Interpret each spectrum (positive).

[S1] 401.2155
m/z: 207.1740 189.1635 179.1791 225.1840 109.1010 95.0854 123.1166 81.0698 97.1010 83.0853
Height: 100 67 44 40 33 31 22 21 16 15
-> Neutral losses: C6H8O6 to 225.1840. Ranked ion formulas (unconfirmed): C20H33O8+ (score 0.75, explains 97%). Under C20H33O8+: main product ions: 225.1840 C14H25O2+, 207.1740 C14H23O+, 189.1635 C14H21+, 179.1791 C13H23+, 123.1166 C9H15+, 109.1010 C8H13+, 97.1010 C7H13+, 95.0854 C7H11+, 83.0853 C6H11+, 81.0698 C6H9+. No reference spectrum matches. It comes off at 12.6 min.

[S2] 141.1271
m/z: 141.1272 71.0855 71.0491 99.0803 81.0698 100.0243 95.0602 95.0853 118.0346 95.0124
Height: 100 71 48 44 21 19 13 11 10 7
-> C9H17O+; most likely C9H16O as [M+H]+. No structure assigned. It comes off at 12.9 min.
Assigned peaks: 71.0491: C4H7O+ loss of C5H10 | 71.0855: C5H11+ loss of C4H6O | 81.0698: C6H9+ loss of C3H8O | 95.0853: C7H11+ loss of C2H6O | 99.0803: C6H11O+ loss of C3H6 | 141.1272: precursor

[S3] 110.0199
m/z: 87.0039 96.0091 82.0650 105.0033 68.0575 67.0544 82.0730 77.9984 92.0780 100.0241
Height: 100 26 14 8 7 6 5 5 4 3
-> Likely magnesium adduct ion: MgC2H4N3O+. This scan alone may not settle the call. It comes off at 12.7 min.

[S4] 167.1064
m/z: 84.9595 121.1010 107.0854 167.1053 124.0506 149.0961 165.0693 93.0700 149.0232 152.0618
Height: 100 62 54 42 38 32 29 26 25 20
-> Ion formula C10H15O2+; adduct and structure open. This scan alone may not settle the call. It comes off at 12.6 min.

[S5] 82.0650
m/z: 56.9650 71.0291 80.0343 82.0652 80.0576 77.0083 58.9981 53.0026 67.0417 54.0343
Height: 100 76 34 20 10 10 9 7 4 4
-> Ion formula C5H8N+; adduct and structure open. Another ion of the same compound would help confirm this. Some main peaks are unassigned, so the spectrum may be mixed. It comes off at 12.6 min.

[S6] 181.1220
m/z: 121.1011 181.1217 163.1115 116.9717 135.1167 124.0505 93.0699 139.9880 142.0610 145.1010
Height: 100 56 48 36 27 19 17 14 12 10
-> C11H17O2+; most likely C11H16O2 as [M+H]+. No structure assigned. It comes off at 12.8 min.
Assigned peaks: 93.0699: C7H9+ loss of C4H8O2 | 121.1011: C9H13+ loss of C2H4O2 | 135.1167: C10H15+ loss of CH2O2 | 145.1010: C11H13+ loss of 2 H2O | 163.1115: C11H15O+ loss of H2O | 181.1217: precursor

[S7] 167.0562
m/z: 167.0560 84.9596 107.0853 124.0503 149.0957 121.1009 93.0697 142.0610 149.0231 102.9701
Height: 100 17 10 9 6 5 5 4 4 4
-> C6H7N4O2+; most likely C6H6N4O2 as [M+H]+. No structure assigned. It comes off at 12.9 min.

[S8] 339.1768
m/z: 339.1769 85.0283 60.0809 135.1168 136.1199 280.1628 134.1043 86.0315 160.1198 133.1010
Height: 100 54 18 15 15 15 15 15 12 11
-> Small ions: 135.1168 C10H15+, 133.1010 C10H13+, 85.0283 C4H5O2+, 60.0809 C3H10N+. Formula: undetermined. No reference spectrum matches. It comes off at 12.8 min.

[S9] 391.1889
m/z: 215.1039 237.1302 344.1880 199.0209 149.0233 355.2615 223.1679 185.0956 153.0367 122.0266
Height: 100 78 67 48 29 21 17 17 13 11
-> Formula: undetermined. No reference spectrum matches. It comes off at 12.7 min.

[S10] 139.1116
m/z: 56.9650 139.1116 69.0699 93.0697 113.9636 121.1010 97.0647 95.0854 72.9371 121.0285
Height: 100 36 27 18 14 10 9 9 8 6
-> Ion formula C9H15O+; adduct and structure open. Some main peaks are unassigned, so the spectrum may be mixed. It comes off at 12.6 min.

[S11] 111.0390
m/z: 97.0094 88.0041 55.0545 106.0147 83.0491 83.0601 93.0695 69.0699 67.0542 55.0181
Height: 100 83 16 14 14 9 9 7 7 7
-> Formula: undetermined. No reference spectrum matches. It comes off at 12.9 min.

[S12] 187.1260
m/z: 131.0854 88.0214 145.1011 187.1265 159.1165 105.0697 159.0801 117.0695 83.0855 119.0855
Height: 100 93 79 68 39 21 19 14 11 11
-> Tentative composition C9H19N2S+. It comes off at 12.9 min.

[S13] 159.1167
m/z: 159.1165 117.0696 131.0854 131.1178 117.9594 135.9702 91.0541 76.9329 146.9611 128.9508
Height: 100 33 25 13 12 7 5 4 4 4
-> Tentative composition C12H15+. May be an in-source fragment. It comes off at 13.0 min.
Assigned peaks: 91.0541: C7H7+ loss of C5H8 | 117.0696: C9H9+ loss of C3H6 | 131.0854: C10H11+ loss of C2H4 | 159.1165: precursor

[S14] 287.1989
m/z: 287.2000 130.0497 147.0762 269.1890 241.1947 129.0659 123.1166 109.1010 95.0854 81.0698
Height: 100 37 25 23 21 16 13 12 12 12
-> Ion formula C19H27O2+; adduct and structure open. This scan alone may not settle the call. It comes off at 12.6 min.
Possible structures for C19H26O2 [M+H]+ (probability): 0.13 CC12CCC3C(CCC4=CCCCC43C)C1CC(=O)C2=O | 0.06 CC12CCC3C(CC(=O)C4CC=CCC43C)C1CCC2=O | 0.03 CC12CCC3C(CC=C4CC(O)CCC43C)C1=CCC2=O | 0.78 something else
Assigned peaks: 81.0698: C6H9+ | 95.0854: C7H11+ | 109.1010: C8H13+ | 123.1166: C9H15+ | 241.1947: C18H25+ loss of CH2O2 | 269.1890: C19H25O+ loss of H2O | 287.2000: precursor

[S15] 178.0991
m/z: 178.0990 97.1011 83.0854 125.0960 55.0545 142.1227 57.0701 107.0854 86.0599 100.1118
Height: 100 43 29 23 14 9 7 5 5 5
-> C8H17ClNO+; most likely C8H16ClNO as [M+H]+. No structure assigned. It comes off at 12.7 min.
Possible structures for C8H16ClNO [M+H]+ (probability): 0.34 8-chlorooctanamide, NC(=O)CCCCCCCCl | 0.06 3-chlorooctanamide, CCCCCC(Cl)CC(N)=O | 0.60 something else
Assigned peaks: 55.0545: C4H7+ | 57.0701: C4H9+ | 83.0854: C6H11+ loss of C2H6ClNO | 86.0599: C4H8NO+ loss of C4H9Cl | 97.1011: C7H13+ loss of CH4ClNO | 100.1118: C6H14N+ loss of C2H3ClO | 142.1227: C8H16NO+ loss of HCl | 178.0990: precursor

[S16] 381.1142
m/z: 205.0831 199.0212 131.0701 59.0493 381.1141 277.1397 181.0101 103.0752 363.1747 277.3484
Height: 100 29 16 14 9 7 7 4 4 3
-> C16H22NaO9+; most likely C16H22O9 as [M+Na]+. No structure assigned. It comes off at 12.8 min.
Assigned peaks: 59.0493: C3H7O+ | 103.0752: C5H11O2+ | 131.0701: C6H11O3+ | 181.0101: C6H6NaO5+ | 199.0212: C6H8NaO6+ | 205.0831: C10H14NaO3+ | 381.1141: precursor

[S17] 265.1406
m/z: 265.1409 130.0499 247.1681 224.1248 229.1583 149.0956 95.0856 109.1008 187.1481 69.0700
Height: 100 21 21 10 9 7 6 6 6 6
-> Ion formula C13H22NaO4+; adduct and structure open. May be an in-source fragment. It comes off at 12.6 min.

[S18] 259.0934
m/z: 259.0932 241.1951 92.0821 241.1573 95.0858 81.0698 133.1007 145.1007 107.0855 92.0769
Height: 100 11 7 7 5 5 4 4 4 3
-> Ion formula C13H16NaO4+; adduct and structure open. Another ion of the same compound would help confirm this. It comes off at 12.6 min.

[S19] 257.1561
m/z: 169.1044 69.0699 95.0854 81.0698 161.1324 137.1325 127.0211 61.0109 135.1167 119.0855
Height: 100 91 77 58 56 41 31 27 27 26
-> Tentative composition C14H25O2S+. It comes off at 12.9 min.
Assigned peaks: 61.0109: C2H5S+ | 69.0699: C5H9+ | 81.0698: C6H9+ | 95.0854: C7H11+ | 119.0855: C9H11+ | 127.0211: C6H7OS+ | 135.1167: C10H15+ | 137.1325: C10H17+ | 161.1324: C12H17+ loss of C2H8O2S | 169.1044: C10H17S+ loss of C4H8O2

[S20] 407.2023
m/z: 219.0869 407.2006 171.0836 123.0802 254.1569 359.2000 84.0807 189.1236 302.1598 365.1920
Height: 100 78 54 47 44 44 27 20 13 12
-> C18H35N2O4S2+; most likely C18H34N2O4S2 as [M+H]+. No structure assigned. Class: Carboxylic acids and derivatives. It comes off at 12.9 min.
Possible structures for C18H34N2O4S2 [M+H]+ (probability): 0.12 CSCCC(CCCCC(=O)NCCCCC(NC(C)=O)C(=O)O)SC (in silico) | 0.88 something else
Assigned peaks: 84.0807: C5H10N+ | 123.0802: C8H11O+ | 171.0836: C9H15OS+ | 189.1236: C8H17N2O3+ | 219.0869: C10H19OS2+ | 254.1569: C14H24NOS+ | 302.1598: C15H28NOS2+ | 359.2000: C17H31N2O4S+ loss of CH4S | 365.1920: C16H33N2O3S2+ loss of C2H2O | 407.2006: precursor

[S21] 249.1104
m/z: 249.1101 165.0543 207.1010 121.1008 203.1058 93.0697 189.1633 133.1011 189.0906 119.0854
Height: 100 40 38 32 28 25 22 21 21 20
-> Tentative composition C12H18NaO4+. Another ion of the same compound would help confirm this. It comes off at 12.7 min.
Assigned peaks: 93.0697: C7H9+ | 119.0854: C9H11+ | 121.1008: C9H13+ | 133.1011: C10H13+ | 165.0543: C9H9O3+ loss of C3H9NaO | 189.0906: C12H13O2+ loss of H5NaO2 | 207.1010: C12H15O3+ loss of H3NaO | 249.1101: precursor

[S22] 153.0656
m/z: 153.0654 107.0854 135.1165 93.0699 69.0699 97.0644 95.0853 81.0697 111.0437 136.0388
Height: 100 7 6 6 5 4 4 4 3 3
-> C7H9N2O2+; most likely C7H8N2O2 as [M+H]+. No structure assigned. It comes off at 12.6 min.

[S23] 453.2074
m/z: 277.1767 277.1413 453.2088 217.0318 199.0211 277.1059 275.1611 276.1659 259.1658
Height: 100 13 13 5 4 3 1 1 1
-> C21H34NaO9+; most likely C21H34O9 as [M+Na]+. No structure assigned. It comes off at 12.8 min.
Assigned peaks: 217.0318: C6H10NaO7+ | 277.1413: C14H22NaO4+ | 277.1767: C15H26NaO3+ | 453.2088: precursor

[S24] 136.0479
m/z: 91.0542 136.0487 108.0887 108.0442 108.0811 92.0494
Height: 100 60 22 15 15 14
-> Formula: undetermined. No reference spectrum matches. It comes off at 12.9 min.

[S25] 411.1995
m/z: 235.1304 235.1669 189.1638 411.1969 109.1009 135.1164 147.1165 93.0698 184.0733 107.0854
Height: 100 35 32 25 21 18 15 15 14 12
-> Neutral losses: C6H8O6 to 235.1669. Small ions: 147.1165 C11H15+, 135.1164 C10H15+, 109.1009 C8H13+, 107.0854 C8H11+, 93.0698 C7H9+. Ranked ion formulas (unconfirmed): C19H32NaO8+ (score 0.08, explains 90%). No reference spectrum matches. It comes off at 12.6 min.

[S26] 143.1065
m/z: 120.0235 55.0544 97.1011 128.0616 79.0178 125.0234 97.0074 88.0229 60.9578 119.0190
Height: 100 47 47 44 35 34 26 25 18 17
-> C8H15O2+; most likely C8H14O2 as [M+H]+. No structure assigned. It comes off at 12.7 min.

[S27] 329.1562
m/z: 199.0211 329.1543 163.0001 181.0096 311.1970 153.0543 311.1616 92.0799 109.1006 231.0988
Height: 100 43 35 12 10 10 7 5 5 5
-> C14H26NaO7+; most likely C14H26O7 as [M+Na]+. No structure assigned. It comes off at 12.6 min.
Assigned peaks: 109.1006: C8H13+ | 153.0543: C8H9O3+ | 199.0211: C6H8NaO6+ | 329.1543: precursor

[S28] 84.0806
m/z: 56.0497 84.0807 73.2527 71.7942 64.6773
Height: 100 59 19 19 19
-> C5H10N+; most likely C5H9N as [M+H]+. No structure assigned. This scan alone may not settle the call. It comes off at 12.8 min.
Assigned peaks: 56.0497: C3H6N+ loss of C2H4 | 84.0807: precursor

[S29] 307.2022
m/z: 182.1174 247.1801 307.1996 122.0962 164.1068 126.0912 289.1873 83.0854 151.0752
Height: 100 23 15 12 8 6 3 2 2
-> C17H27N2O3+; most likely C17H26N2O3 as [M+H]+. No structure assigned. It comes off at 12.7 min.
Assigned peaks: 122.0962: C8H12N+ | 126.0912: C7H12NO+ | 164.1068: C10H14NO+ | 182.1174: C10H16NO2+ | 247.1801: C15H23N2O+ loss of C2H4O2 | 307.1996: precursor

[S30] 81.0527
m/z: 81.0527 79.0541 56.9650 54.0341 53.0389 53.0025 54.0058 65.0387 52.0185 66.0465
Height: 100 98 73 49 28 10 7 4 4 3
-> Formula: undetermined. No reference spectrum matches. It comes off at 12.7 min.

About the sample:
Sample origin: Homo sapiens
Sample metadata: treatment: smokers; method: LC-MS/MS positive, data-dependent MS2 setting IE2; material: urine
Title: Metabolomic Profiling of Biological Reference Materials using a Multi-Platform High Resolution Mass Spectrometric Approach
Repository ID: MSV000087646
